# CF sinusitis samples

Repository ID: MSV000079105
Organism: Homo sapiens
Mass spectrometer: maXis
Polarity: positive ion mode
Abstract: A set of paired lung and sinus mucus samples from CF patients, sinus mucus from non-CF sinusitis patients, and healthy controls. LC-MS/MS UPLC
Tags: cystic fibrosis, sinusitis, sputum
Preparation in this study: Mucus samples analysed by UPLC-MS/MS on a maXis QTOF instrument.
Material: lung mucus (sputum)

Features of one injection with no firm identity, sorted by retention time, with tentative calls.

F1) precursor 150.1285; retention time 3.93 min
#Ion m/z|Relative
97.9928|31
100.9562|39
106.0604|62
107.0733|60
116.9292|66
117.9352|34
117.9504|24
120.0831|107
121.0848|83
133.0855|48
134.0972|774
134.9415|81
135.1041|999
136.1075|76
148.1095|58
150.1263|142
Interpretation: Formula candidates: C10H16N+ (score 0.58, explains 41%). If right, neutral C10H15N, [M+H]+.

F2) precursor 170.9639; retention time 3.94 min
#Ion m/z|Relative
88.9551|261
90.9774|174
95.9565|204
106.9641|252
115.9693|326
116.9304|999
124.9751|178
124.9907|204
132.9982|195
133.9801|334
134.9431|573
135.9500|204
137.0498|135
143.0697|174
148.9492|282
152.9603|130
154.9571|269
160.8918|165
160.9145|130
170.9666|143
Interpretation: Reads as inorganic or metal-containing ion. (p = 0.65)

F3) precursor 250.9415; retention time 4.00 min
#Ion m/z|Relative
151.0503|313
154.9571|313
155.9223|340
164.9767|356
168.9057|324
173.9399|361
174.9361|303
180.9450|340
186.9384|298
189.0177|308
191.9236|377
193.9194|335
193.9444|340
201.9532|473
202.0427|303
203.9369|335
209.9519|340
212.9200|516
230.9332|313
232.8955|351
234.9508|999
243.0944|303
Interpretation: Reads as inorganic or metal-containing ion. (p = 0.65)

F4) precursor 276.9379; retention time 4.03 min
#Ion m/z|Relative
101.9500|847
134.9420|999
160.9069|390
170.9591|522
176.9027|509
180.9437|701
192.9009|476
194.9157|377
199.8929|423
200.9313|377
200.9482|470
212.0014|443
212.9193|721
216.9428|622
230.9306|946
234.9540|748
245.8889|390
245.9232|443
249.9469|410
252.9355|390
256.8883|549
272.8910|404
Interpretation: Reads as inorganic or metal-containing ion. (p = 0.65)

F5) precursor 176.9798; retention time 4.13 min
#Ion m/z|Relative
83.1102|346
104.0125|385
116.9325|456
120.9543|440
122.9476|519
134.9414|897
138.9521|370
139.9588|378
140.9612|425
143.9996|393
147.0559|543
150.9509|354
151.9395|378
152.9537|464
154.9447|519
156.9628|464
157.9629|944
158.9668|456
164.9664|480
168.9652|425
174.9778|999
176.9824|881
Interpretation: Reads as inorganic or metal-containing ion. (p = 0.65)

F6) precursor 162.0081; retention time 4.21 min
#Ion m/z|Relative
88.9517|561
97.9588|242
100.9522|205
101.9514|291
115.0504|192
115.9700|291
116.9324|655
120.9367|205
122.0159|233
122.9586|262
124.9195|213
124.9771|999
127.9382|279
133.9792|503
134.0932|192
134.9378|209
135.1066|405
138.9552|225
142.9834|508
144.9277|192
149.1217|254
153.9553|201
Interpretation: Reads as inorganic or metal-containing ion. (p = 0.65)

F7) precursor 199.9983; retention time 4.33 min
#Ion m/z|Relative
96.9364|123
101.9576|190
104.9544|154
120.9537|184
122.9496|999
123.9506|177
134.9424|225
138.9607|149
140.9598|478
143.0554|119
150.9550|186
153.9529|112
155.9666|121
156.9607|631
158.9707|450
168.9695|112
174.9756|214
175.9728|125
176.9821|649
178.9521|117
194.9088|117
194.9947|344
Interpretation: Reads as inorganic or metal-containing ion. (p = 0.80)

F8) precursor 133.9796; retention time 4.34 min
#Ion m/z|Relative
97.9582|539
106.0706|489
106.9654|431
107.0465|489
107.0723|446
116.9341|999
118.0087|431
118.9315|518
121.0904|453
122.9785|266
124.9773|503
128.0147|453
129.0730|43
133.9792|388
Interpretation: Reads as inorganic or metal-containing ion. This scan alone may not settle the call. (p = 0.64)

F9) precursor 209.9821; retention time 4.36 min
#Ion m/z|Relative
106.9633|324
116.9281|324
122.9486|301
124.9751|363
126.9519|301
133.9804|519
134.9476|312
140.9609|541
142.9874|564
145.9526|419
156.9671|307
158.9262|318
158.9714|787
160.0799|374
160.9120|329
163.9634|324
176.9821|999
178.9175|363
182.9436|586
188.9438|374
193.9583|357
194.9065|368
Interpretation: Reads as inorganic or metal-containing ion. (p = 0.65)

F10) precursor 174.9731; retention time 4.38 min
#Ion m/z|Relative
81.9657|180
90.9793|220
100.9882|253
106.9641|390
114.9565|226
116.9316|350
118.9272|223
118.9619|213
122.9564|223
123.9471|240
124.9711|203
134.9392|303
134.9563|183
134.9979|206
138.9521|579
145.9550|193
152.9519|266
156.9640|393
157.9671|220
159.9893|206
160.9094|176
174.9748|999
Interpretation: Reads as inorganic or metal-containing ion. (p = 0.65)

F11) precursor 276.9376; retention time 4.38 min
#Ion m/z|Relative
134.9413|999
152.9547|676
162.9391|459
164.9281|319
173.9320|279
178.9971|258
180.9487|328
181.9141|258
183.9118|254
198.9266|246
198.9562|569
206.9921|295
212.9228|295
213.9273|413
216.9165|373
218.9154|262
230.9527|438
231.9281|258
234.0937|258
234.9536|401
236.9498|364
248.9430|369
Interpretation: Reads as inorganic or metal-containing ion. (p = 0.65)

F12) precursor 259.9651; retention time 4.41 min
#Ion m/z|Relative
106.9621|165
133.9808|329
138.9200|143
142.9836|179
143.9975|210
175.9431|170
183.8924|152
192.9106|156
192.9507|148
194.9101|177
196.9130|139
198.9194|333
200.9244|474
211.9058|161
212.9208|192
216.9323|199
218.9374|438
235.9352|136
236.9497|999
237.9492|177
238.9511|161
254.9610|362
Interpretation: Reads as inorganic or metal-containing ion. (p = 0.65)

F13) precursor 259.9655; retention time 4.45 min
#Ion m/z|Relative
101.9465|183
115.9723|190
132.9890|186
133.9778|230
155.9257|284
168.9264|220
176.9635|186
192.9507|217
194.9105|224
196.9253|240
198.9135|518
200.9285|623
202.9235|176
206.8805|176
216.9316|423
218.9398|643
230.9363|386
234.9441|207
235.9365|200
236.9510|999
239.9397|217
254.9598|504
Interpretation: Reads as inorganic or metal-containing ion. (p = 0.65)

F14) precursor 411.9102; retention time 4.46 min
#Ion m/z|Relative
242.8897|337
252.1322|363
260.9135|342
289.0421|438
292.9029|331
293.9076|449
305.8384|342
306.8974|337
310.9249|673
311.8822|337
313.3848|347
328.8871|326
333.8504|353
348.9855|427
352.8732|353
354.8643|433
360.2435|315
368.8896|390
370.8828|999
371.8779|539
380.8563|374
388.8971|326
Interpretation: Reads as inorganic or metal-containing ion. (p = 0.65)

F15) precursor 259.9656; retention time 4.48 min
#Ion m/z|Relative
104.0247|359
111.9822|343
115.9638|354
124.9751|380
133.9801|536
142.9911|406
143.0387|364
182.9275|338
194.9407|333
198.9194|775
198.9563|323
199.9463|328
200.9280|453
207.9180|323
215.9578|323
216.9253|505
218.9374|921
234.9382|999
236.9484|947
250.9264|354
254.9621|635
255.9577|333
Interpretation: Reads as inorganic or metal-containing ion. (p = 0.65)

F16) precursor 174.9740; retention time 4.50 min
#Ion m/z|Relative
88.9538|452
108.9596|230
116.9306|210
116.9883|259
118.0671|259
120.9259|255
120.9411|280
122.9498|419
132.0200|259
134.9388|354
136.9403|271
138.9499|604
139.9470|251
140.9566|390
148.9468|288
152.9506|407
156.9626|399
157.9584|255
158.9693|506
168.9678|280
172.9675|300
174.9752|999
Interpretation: Reads as inorganic or metal-containing ion. (p = 0.65)

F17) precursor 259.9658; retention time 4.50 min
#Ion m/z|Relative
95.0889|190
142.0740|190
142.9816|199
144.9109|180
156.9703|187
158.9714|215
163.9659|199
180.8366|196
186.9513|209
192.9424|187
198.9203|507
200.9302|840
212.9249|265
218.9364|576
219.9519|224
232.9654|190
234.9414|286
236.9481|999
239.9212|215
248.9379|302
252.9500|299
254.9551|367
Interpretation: Reads as inorganic or metal-containing ion. (p = 0.65)

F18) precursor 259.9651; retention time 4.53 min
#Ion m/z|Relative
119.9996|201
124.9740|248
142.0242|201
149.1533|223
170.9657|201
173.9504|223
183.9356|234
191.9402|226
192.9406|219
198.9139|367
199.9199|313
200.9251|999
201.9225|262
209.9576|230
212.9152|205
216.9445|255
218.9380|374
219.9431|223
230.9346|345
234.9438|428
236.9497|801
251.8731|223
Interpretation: Reads as inorganic or metal-containing ion. (p = 0.65)

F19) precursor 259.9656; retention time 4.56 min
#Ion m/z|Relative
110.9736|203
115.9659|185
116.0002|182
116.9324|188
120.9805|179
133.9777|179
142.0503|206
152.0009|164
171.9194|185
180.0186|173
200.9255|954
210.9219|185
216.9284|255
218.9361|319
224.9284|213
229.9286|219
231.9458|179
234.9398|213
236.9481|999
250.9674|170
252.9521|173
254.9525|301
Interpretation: Reads as inorganic or metal-containing ion. (p = 0.65)

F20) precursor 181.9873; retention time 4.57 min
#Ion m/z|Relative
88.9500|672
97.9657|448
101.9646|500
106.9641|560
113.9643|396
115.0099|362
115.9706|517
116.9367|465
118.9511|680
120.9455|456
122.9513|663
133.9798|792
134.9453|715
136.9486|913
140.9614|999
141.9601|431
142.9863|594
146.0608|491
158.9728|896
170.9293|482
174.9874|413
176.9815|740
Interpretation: Reads as inorganic or metal-containing ion. (p = 0.65)

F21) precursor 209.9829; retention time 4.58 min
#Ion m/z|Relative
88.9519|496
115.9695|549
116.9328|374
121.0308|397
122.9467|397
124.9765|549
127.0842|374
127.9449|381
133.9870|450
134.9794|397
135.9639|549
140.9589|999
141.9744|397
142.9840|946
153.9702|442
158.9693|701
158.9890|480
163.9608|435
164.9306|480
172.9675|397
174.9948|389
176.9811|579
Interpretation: Reads as inorganic or metal-containing ion. (p = 0.65)

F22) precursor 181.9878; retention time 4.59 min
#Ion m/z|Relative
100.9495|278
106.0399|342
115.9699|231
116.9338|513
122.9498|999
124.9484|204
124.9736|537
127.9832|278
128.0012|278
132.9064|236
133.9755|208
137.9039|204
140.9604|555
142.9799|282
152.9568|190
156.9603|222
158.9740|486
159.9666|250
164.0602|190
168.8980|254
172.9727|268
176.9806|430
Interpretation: Reads as inorganic or metal-containing ion. (p = 0.65)
